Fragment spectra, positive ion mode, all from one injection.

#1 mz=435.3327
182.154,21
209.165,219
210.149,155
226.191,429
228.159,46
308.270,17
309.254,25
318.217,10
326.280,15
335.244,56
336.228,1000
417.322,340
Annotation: Best ion formula, uncertain: C24H43N4O3+. May be an in-source fragment. Confidence 0.68. RT 3331 s.
Peak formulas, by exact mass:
  209.165 C12H21N2O+
  210.149 C12H20NO2+
  226.191 C12H24N3O+
  228.159 C12H22NO3+
  335.244 C18H31N4O2+
  336.228 C18H30N3O3+ (C6H13N lost)
  417.322 C24H41N4O2+ (H2O lost)

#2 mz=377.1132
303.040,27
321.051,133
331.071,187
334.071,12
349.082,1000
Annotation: Ranked ion formulas (unconfirmed): C21H17N2O5+ (score 0.45, explains 100%). Precursor loses C2H4 to 349.082, C2H6O to 331.071, C4H8 to 321.051. RT 3336 s.

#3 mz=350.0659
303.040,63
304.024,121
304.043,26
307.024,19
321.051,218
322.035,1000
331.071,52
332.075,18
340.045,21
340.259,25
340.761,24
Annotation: Precursor loses C2H4 to 322.035, C2H6O to 304.024. RT 3352 s.

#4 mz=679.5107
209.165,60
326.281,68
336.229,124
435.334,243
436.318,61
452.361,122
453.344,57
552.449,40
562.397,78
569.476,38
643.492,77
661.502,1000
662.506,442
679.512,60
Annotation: [M+H]+ of C36H66N6O6; best candidate, uncertain: O=C1CCCCC(=O)NCCCCCCNC(=O)CCCCC(=O)NCCCCCCNC(=O)CCCCC(=O)NCCCCCCN1. Confidence 0.62. RT 3336 s.
Possible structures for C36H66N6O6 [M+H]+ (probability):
  O=C1CCCCC(=O)NCCCCCCNC(=O)CCCCC(=O)NCCCCCCNC(=O)CCCCC(=O)NCCCCCCN1 (62%)
  not listed (38%)
Peak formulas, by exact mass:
  209.165 C12H21N2O+
  326.281 C18H36N3O2+
  336.229 C18H30N3O3+
  435.334 C24H43N4O3+
  436.318 C24H42N3O4+
  452.361 C24H46N5O3+
  453.344 C24H45N4O4+
  562.397 C30H52N5O5+
  643.492 C36H63N6O4+ (2 H2O lost)
  661.502 C36H65N6O5+ (H2O lost)
  679.512 C36H67N6O6+ (precursor)

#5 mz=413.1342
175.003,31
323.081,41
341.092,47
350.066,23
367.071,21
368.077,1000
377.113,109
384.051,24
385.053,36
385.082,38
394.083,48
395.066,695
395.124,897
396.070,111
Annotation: Precursor loses H2O to 395.124, 2 H2O to 377.113, C2H7N to 368.077. RT 3360 s.

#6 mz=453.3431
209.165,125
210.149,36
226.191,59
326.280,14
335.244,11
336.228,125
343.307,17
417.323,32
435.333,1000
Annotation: [M+H]+ of C24H44N4O4; best candidate, uncertain: O=C1CCCCC(=O)NCCCCCCNC(=O)CCCCC(=O)NCCCCCCN1. Likely class: Lactams. Confidence 0.64. RT 3366 s.
Possible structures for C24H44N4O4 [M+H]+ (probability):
  O=C1CCCCC(=O)NCCCCCCNC(=O)CCCCC(=O)NCCCCCCN1 (64%)
  O=C1CCCCCNC(=O)CCCCCNC(=O)CCCCCNC(=O)CCCCCN1 (8%)
  not listed (28%)
Peak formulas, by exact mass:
  209.165 C12H21N2O+
  226.191 C12H24N3O+
  336.228 C18H30N3O3+
  435.333 C24H43N4O3+ (H2O lost)

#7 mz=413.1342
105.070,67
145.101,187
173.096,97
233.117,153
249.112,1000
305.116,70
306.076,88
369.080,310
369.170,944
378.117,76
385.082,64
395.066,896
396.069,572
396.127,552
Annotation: Unknown. RT 3294 s.

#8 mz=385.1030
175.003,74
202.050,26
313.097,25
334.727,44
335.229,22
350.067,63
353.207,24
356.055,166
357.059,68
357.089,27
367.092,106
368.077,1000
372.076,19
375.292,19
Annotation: Best ion formula, uncertain: C19H17N2O7+. Confidence 0.61. RT 3300 s.
Possible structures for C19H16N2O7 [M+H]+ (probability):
  NC(=O)C1=C(O)C2(O)C(=O)c3c(cc4cccc(O)c4c3O)CC2C(N)C1=O (48%)
  not listed (52%)
Peak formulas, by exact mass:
  350.067 C19H12NO6+ (H2O + NH3 lost)
  367.092 C19H15N2O6+ (H2O lost)
  368.077 C19H14NO7+ (NH3 lost)

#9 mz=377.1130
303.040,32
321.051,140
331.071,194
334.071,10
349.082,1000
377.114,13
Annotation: Ranked ion formulas (unconfirmed): C21H17N2O5+ (score 0.46, explains 100%). Precursor loses C2H4 to 349.082, C2H6O to 331.071, C4H8 to 321.051. RT 3273 s.

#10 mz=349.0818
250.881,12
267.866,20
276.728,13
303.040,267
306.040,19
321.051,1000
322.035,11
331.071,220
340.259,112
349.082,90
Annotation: Ranked ion formulas (unconfirmed): C19H13N2O5+ (score 0.51, explains 73%); C17H18O6P+ (score 0.21, explains 68%). Top candidate: [M+H]+ of C19H12N2O5. If C19H13N2O5+: assigned ions: 331.071 C19H11N2O4+, 321.051 C17H9N2O5+. Precursor loses H2O to 331.071, C2H4 to 321.051, C2H6O to 303.040. RT 3314 s.

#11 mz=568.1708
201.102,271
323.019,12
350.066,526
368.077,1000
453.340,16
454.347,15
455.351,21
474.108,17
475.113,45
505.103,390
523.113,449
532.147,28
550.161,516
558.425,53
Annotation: Ranked ion formulas (unconfirmed): C27H32NNaO9P+ (score 0.58, explains 87%); C31H26N3O8+ (score 0.12, explains 87%); C28H32ClNNaO8+ (score 0.11, explains 87%). Top candidate: [M+Na]+ of C27H32NO9P. If C27H32NNaO9P+: main product ions: 550.161 C27H30NNaO8P+, 523.113 C25H25NaO9P+, 350.066 C19H12NO6+. Precursor loses H2O to 550.161, C2H7N to 523.113. RT 3276 s.

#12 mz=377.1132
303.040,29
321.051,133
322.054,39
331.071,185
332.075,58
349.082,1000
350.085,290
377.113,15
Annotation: Ranked ion formulas (unconfirmed): C21H17N2O5+ (score 0.27, explains 67%). Precursor loses C2H4 to 349.082, C2H6O to 331.071, C4H8 to 321.051. RT 3309 s.

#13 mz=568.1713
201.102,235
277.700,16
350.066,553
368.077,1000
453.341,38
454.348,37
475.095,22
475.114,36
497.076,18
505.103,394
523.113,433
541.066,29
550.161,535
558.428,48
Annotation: Ranked ion formulas (unconfirmed): C31H26N3O8+ (score 0.30, explains 76%). Precursor loses H2O to 550.161, C2H7N to 523.113. RT 3337 s.

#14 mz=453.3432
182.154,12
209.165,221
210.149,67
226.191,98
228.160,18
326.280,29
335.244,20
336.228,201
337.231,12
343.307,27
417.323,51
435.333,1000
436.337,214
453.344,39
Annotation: [M+H]+ of C24H44N4O4; best candidate, uncertain: O=C1CCCCC(=O)NCCCCCCNC(=O)CCCCC(=O)NCCCCCCN1. Confidence 0.65. RT 3304 s.
Possible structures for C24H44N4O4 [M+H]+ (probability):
  O=C1CCCCC(=O)NCCCCCCNC(=O)CCCCC(=O)NCCCCCCN1 (65%)
  O=C1CCCCCNC(=O)CCCCCNC(=O)CCCCCNC(=O)CCCCCN1 (8%)
  not listed (27%)
Peak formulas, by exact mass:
  209.165 C12H21N2O+
  210.149 C12H20NO2+
  226.191 C12H24N3O+
  336.228 C18H30N3O3+
  417.323 C24H41N4O2+ (2 H2O lost)
  435.333 C24H43N4O3+ (H2O lost)
  453.344 C24H45N4O4+ (precursor)

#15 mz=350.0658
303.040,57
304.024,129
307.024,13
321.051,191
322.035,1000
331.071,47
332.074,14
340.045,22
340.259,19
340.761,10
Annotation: Precursor loses C2H4 to 322.035, C2H6O to 304.024. RT 3288 s.

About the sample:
Source given for the study: environmental samples
Acquired on: LTQ Orbitrap Velos Pro
Sample: setting: East Elk stream; time: day 14; microcosm type: biotic; material: stream water; health: hydraulic fracturing unimpacted; treatment: DBNPA biocide
Project: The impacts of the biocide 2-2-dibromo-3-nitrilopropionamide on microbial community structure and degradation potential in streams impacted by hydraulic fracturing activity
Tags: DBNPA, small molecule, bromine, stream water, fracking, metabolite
